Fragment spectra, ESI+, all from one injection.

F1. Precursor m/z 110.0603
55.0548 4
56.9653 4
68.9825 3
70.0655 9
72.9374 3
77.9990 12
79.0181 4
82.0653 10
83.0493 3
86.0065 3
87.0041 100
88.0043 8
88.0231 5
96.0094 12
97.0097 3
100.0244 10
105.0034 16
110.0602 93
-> Tentative composition C6H8NO+. Possibly formed in the source. Some main peaks are unassigned, so the spectrum may be mixed. RT = 2.8 min

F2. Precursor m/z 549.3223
70.0654 6 C4H8N+
86.0965 7 C5H12N+
91.8884 5
95.0858 4
126.0222 100 C2H8NO3S+
145.1012 7 C11H13+
157.1011 4 C12H13+
159.1169 7 C12H15+
197.1330 5 C15H17+
208.0640 5 C7H14NO4S+
225.1633 4 C17H21+
317.2270 8 C16H33N2O2S+
335.2369 16
336.2400 6
353.2471 8
460.2528 11 C26H38NO4S+ (H11NO4 lost)
478.2620 13 C26H40NO5S+ (H9NO3 lost)
485.7386 4
-> Tentative composition C26H49N2O8S+. This ion alone may not settle the call. RT = 2.8 min

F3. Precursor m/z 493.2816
84.0809 17 C5H10N+
98.0965 39 C6H12N+
100.0757 28 C5H10NO+
112.1123 22 C7H14N+
119.0493 28 C8H7O+
120.0572 28 C8H8O+•
129.1391 13 C7H17N2+
155.1181 81 C8H15N2O+
212.1754 13 C11H22N3O+
214.1917 21 C11H24N3O+
229.2025 34 C11H25N4O+
251.0703 43 C16H11O3+
253.0864 8 C16H13O3+
265.0861 100 C17H13O3+
266.0894 18
322.1432 7
464.2548 7 C27H34N3O4+ (CH3N lost)
493.2812 92 C28H37N4O4+ (precursor)
-> Tentatively O=C1C2c3cc(ccc3OC2c2ccc(O)cc2)C2CC(O)=NCCCN1CCCCNCCCN2 or a related isomer (C28H36N4O4, [M+H]+). RT = 2.6 min.
Ranked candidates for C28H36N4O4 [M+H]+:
- O=C1C2c3cc(ccc3OC2c2ccc(O)cc2)C2CC(O)=NCCCN1CCCCNCCCN2: 0.35
- O=C1CC2NCCCNCCCCN(CCCN1)C(=O)C=Cc1ccc(O)c(c1)Oc1ccc2cc1: 0.12
- O=C1CC2NCCCNCCCCN(CCCN1)C(=O)C1c3c(cccc32)OC1c1ccc(O)cc1: 0.11
- O=C1CC2NCCCCNCCCN(CCCN1)C(=O)C1c3cc2ccc3OC1c1ccc(O)cc1: 0.06
- other: 0.36

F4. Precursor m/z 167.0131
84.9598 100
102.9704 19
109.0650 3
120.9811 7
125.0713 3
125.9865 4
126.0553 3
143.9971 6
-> Likely inorganic or metal-containing ion. RT = 2.7 min

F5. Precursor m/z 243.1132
69.0703 5 C5H9+ (C9H6N2O2 lost)
86.0966 8
97.0649 20 C6H9O+ (C8H6N2O lost)
109.0650 7 C7H9O+ (C7H6N2O lost)
111.0442 23 C6H7O2+ (C8H8N2 lost)
121.1014 8
123.1171 8
128.0711 10 C6H10NO2+ (C8H5N lost)
139.1121 13
160.1122 46 C11H14N+ (C3HNO2 lost)
167.1069 56
170.0966 17 C12H12N+ (C2H3NO2 lost)
187.1234 100 C12H15N2+ (C2O2 lost)
188.1270 19
209.1174 7
215.1179 75 C13H15N2O+ (CO lost)
216.1216 7
243.1127 11 C14H15N2O2+ (precursor)
-> Tentative composition C14H15N2O2+. RT = 2.6 min

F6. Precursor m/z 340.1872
70.0655 23 C4H8N+
84.0445 4
86.0965 9 C5H12N+
116.0708 100 C5H10NO2+
117.0742 6
129.0662 5 C5H9N2O2+
192.1215 2
197.1291 15 C10H17N2O2+ (C6H9NO3 lost)
211.1445 2
229.1549 2
-> Tentatively CCC(C)C(NC(=O)C1CCC(=O)N1)C(=O)N1CCCC1C(=O)O or a related isomer (C16H25N3O5, [M+H]+). RT = 2.6 min.
Ranked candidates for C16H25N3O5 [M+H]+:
- CCC(C)C(NC(=O)C1CCC(=O)N1)C(=O)N1CCCC1C(=O)O: 0.60
- CC(C)CC(NC(=O)C1CCC(=O)N1)C(=O)N1CCCC1C(=O)O: 0.11
- other: 0.29

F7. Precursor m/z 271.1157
80.0235 6
91.8886 9
97.0650 6 C6H9O+ (C5H11NaO5 lost)
99.0441 6 C5H7O2+ (C6H13NaO4 lost)
107.0854 6 C8H11+ (C3H9NaO6 lost)
123.0809 10 C8H11O+ (C3H9NaO5 lost)
130.8268 6
137.0962 6 C9H13O+ (C2H7NaO5 lost)
147.0445 16 C9H7O2+ (C2H13NaO4 lost)
165.0885 100 C8H14NaO2+ (C3H6O4 lost)
166.0924 7
167.1067 6 C10H15O2+ (CH5NaO4 lost)
191.0709 12
192.9111 7
195.0994 22 C9H16NaO3+ (C2H4O3 lost)
197.0793 10 C8H14NaO4+ (C3H6O2 lost)
220.9057 7
271.1154 21 C11H20NaO6+ (precursor)
-> Likely formula C11H20O6 ([M+Na]+, ion C11H20NaO6+). A better scan would help confirm this. RT = 2.7 min

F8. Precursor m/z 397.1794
71.9437 3
84.0809 7 C5H10N+
86.0965 12 C5H12N+
91.8901 4
116.0707 6 C5H10NO2+
140.9426 4
148.0760 8 C9H10NO+
151.1973 4
176.1072 12 C11H14NO+
177.1109 5
178.9136 4
192.1390 9 C12H18NO+
216.1384 12 C14H18NO+ (C5H11NO4S lost)
234.1489 100 C14H20NO2+ (C5H9NO3S lost)
235.1524 15
268.8358 5
-> Tentative composition C19H29N2O5S+. RT = 2.7 min

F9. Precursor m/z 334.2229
70.0654 15
83.0494 16 C5H7O+
84.0810 12
95.0856 44 C7H11+
97.0649 100 C6H9O+
98.0727 19
99.0442 22 C5H7O2+
101.0599 67 C5H9O2+
109.0651 19 C7H9O+
109.1013 13 C8H13+
115.0756 44 C6H11O2+
121.1015 26 C9H13+
123.0807 90 C8H11O+
125.0598 12 C7H9O2+
136.0622 26
137.0964 22 C9H13O+ (C7H19NO5 lost)
141.0913 19 C8H13O2+ (C8H19NO4 lost)
204.1247 56
-> Likely formula C16H28O6 ([M+NH4]+, ion C16H32NO6+). A better scan would help confirm this. RT = 2.7 min

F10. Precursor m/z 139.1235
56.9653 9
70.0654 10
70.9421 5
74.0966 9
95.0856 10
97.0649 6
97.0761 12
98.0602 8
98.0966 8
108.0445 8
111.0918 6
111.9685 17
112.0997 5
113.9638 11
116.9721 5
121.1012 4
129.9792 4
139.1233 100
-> Tentative composition C8H15N2+. This spectrum alone may not be enough to confirm it. RT = 2.7 min

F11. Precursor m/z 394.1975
70.0656 14 C4H8N+
72.0811 10 C4H10N+
86.0965 42 C5H12N+
116.0709 9 C5H10NO2+
120.0810 100 C8H10N+
136.0761 28 C8H10NO+
149.0233 9 C8H5O3+
150.0274 10
166.0864 11 C9H12NO2+
201.1241 11 C9H17N2O3+ (C10H11NO3 lost)
217.0973 11 C12H13N2O2+ (C7H15NO4 lost)
229.1183 10 C10H17N2O4+ (C9H11NO2 lost)
235.1077 9 C12H15N2O3+ (C7H13NO3 lost)
247.1288 14 C10H19N2O5+ (C9H9NO lost)
249.1226 8
249.1598 15 C14H21N2O2+ (C5H7NO4 lost)
263.1028 20 C13H15N2O4+ (C6H13NO2 lost)
282.2637 9
-> Tentatively Leu-Asp-Phe, CC(C)CC(N)C(=O)NC(CC(=O)O)C(=O)NC(Cc1ccccc1)C(=O)O or a related isomer (C19H27N3O6, [M+H]+). RT = 2.6 min

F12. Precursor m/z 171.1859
55.0548 12 C4H7+ (C6H16N2 lost)
69.0702 13 C5H9+ (C5H14N2 lost)
72.0811 10 C4H10N+ (C6H13N lost)
83.0857 13 C6H11+ (C4H12N2 lost)
88.9527 7
89.0711 8
93.0700 14 C7H9+ (C3H14N2 lost)
100.1122 100 C6H14N+ (C4H9N lost)
107.0856 12
111.0806 43
113.1076 15 C6H13N2+ (C4H10 lost)
125.0964 34
130.9668 17
142.1468 43
148.9772 21
149.9404 7
153.0912 9
171.1857 8 C10H23N2+ (precursor)
-> Likely formula C10H22N2 ([M+H]+, ion C10H23N2+). RT = 2.5 min

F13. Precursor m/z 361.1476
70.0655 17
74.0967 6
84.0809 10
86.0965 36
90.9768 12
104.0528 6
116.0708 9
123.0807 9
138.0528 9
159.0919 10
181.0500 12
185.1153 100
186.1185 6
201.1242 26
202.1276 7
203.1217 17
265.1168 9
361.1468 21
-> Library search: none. No confident formula. Mass differences fit C6H8O6 to 185.1153. Small ions: 159.0919 C10H11N2+, 123.0807 C8H11O+, 116.0708 C5H10NO2+, 86.0965 C5H12N+, 84.0809 C5H10N+, 74.0967 C4H12N+, 70.0655 C4H8N+. RT = 2.6 min

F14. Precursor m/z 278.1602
55.0549 8 C4H7+
57.0340 23 C3H5O+
69.0702 16 C5H9+
80.9480 10
86.0965 91
97.0649 51 C6H9O+ (C6H15NO5 lost)
98.0685 5
99.0444 8 C5H7O2+ (C7H17NO4 lost)
101.0598 11 C5H9O2+ (C7H15NO4 lost)
109.0650 4 C7H9O+ (C5H15NO5 lost)
115.0755 100 C6H11O2+ (C6H13NO4 lost)
116.0791 5
120.0814 7
123.0806 10 C8H11O+ (C4H13NO5 lost)
125.0601 5 C7H9O2+ (C5H15NO4 lost)
148.1126 5
149.0238 4 C8H5O3+ (C4H19NO3 lost)
169.0865 7 C9H13O3+ (C3H11NO3 lost)
-> Composition C12H24NO6+; not identified further. A better scan would help confirm this. RT = 2.5 min

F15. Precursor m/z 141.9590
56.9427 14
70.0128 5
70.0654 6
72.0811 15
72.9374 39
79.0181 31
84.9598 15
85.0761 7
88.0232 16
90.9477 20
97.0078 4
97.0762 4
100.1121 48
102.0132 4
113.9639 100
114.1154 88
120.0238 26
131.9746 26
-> Likely inorganic or metal-containing ion. A better scan would help confirm this. RT = 2.5 min

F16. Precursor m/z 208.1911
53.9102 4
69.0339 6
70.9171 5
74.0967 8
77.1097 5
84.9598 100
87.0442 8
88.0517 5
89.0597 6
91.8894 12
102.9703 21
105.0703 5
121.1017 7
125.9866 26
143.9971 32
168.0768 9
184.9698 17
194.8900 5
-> Tentative composition C10H26NO3+. A better scan would help confirm this. Some main peaks are unassigned, so the spectrum may be mixed. RT = 2.8 min

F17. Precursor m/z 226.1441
67.0546 16 C5H7+ (C7H13NO3 lost)
76.0395 30 C2H6NO2+ (C10H14O lost)
81.0700 10 C6H9+ (C6H11NO3 lost)
90.9767 100
100.1122 73 C6H14N+ (C6H6O3 lost)
107.0857 16 C8H11+ (C4H9NO3 lost)
109.1014 59 C8H13+ (C4H7NO3 lost)
113.0598 11 C6H9O2+ (C6H11NO lost)
121.1014 14 C9H13+ (C3H7NO3 lost)
123.0807 23 C8H11O+ (C4H9NO2 lost)
123.1172 14 C9H15+ (C3H5NO3 lost)
133.1016 11 C10H13+ (C2H7NO3 lost)
151.0760 12 C9H11O2+ (C3H9NO lost)
163.9403 11
165.0914 9 C10H13O2+ (C2H7NO lost)
180.1385 11 C11H18NO+ (CH2O2 lost)
209.1652 21
226.1437 17 C12H20NO3+ (precursor)
-> Likely formula C12H19NO3 ([M+H]+, ion C12H20NO3+). RT = 2.7 min

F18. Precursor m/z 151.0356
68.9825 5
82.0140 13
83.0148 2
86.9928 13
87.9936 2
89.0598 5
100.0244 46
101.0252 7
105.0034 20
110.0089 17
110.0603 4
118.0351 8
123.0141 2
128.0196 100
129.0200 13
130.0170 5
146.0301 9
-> Reads as magnesium adduct ion (MgC5H7N2O2+). RT = 2.6 min

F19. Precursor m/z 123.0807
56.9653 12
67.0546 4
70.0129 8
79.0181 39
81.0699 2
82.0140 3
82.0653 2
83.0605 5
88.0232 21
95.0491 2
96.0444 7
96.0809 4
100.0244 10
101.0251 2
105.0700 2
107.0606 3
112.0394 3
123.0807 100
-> Composition C8H11O+; not identified further. Possibly formed in the source. RT = 2.5 min

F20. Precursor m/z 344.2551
72.0810 29 C4H10N+
84.0810 3
86.0965 100 C5H12N+
87.1000 3
89.0597 6
90.0567 3
91.8885 3
91.8911 3
132.1021 5 C6H14NO2+
161.0957 3
185.1654 41 C10H21N2O+ (C7H13NO3 lost)
186.1687 5
199.1810 22 C11H23N2O+ (C6H11NO3 lost)
213.1602 12 C11H21N2O2+ (C6H13NO2 lost)
227.1756 12 C12H23N2O2+ (C5H11NO2 lost)
245.1862 5 C12H25N2O3+ (C5H9NO lost)
254.1172 4
327.2011 3
-> Tentatively Val-Leu-Ile, CCC(C)C(NC(=O)C(CC(C)C)NC(=O)C(N)C(C)C)C(=O)O or a related isomer (C17H33N3O4, [M+H]+). RT = 2.7 min

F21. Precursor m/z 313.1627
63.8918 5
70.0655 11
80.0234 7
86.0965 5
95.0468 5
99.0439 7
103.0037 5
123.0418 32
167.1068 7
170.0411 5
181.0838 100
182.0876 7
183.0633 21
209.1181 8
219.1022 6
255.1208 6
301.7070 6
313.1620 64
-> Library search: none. No confident formula. Small ions: 86.0965 C5H12N+, 70.0655 C4H8N+. RT = 2.6 min

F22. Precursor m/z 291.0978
72.0811 14 C4H10N+
97.0649 23 C6H9O+ (C8H6N2O4 lost)
99.0442 13 C5H7O2+ (C9H8N2O3 lost)
115.0757 13 C6H11O2+ (C8H4N2O3 lost)
126.0222 13
130.0656 82 C9H8N+ (C5H7NO5 lost)
159.0918 59 C10H11N2+ (C4H4O5 lost)
169.0863 12
170.0604 16 C11H8NO+ (C3H7NO4 lost)
184.0761 14 C12H10NO+ (C2H5NO4 lost)
185.0714 25 C11H9N2O+ (C3H6O4 lost)
188.0709 52 C11H10NO2+ (C3H5NO3 lost)
201.1027 24 C12H13N2O+ (C2H2O4 lost)
204.1022 26 C12H14NO2+ (C2HNO3 lost)
227.0817 66 C13H11N2O2+ (CH2O2 + H2O lost)
245.0922 100 C13H13N2O3+ (CH2O2 lost)
246.0955 13
273.0874 12 C14H13N2O4+ (H2O lost)
-> Tentatively Malonyltryptophan, O=C(O)CC(=O)NC(Cc1c[nH]c2ccccc12)C(=O)O (C14H14N2O5, [M+H]+). RT = 2.8 min.
Ranked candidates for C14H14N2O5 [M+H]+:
- Malonyltryptophan, O=C(O)CC(=O)NC(Cc1c[nH]c2ccccc12)C(=O)O: 0.66
- other: 0.34

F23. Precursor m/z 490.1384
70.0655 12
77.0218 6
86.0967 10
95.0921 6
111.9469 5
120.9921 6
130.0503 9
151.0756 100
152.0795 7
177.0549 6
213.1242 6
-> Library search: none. No confident formula. Small ions: 130.0503 C5H8NO3+, 86.0967 C5H12N+, 70.0655 C4H8N+. RT = 2.6 min

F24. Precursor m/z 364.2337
70.0655 22
72.0812 21
84.0809 100
86.0965 39
91.8899 16
97.0649 36 C6H9O+
101.0598 31 C5H9O2+
109.1014 21 C8H13+
115.0755 31 C6H11O2+
120.0810 69
123.0805 21 C8H11O+
130.0866 24
162.0912 13 C10H12NO+
195.0922 59
207.1133 71
253.1530 20
322.1913 17
364.2329 47 C17H34NO7+ (precursor)
-> Composition C17H34NO7+; not identified further. A better scan would help confirm this. RT = 2.7 min

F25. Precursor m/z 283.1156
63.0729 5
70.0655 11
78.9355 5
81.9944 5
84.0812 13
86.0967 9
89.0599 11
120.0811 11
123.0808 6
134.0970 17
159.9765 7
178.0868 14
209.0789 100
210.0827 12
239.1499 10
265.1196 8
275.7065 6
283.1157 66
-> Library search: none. No confident formula. Small ions: 134.0970 C9H12N+, 123.0808 C8H11O+, 120.0811 C8H10N+, 89.0599 C4H9O2+, 86.0967 C5H12N+, 84.0812 C5H10N+, 70.0655 C4H8N+. RT = 2.5 min

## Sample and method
Species: Mus musculus
Instrument: Q Exactive
Study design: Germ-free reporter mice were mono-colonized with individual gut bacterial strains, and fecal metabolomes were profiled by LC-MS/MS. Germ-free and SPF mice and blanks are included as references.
Material: feces
Treatment: mono-colonized with Ruminococcus gnavus
Study: Mono-Colonized GF Reporter Mice
